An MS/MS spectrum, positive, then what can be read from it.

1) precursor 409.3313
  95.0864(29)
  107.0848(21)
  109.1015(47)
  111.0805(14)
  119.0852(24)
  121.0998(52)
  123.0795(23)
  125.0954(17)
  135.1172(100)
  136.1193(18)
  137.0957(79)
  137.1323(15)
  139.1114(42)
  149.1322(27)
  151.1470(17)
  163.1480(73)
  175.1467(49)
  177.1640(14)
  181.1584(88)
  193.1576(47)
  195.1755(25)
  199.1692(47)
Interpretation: Tentative composition C25H45O4+. It comes off at 477 s.
Peak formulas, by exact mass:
- 95.0864 = C7H11+
- 107.0848 = C8H11+
- 109.1015 = C8H13+
- 111.0805 = C7H11O+
- 119.0852 = C9H11+
- 123.0795 = C8H11O+
- 125.0954 = C8H13O+
- 135.1172 = C10H15+
- 137.0957 = C9H13O+
- 137.1323 = C10H17+
- 139.1114 = C9H15O+
- 149.1322 = C11H17+
- 151.1470 = C11H19+
- 163.1480 = C12H19+
- 177.1640 = C13H21+
- 181.1584 = C12H21O+
- 193.1576 = C13H21O+
- 199.1692 = C12H23O2+

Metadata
Source given for the study: food metagenome
Acquired on: maXis
Preparation in this study: Standard ethanol extraction; C18 reversed-phase UHPLC; Bruker maXis Impact Q-TOF, positive polarity LC-MS/MS.
Extract: ethanol
Method: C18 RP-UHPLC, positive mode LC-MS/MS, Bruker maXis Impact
Material: lemon peel
Project: GFOP - Food - Plate2 fruit vegetable
MassIVE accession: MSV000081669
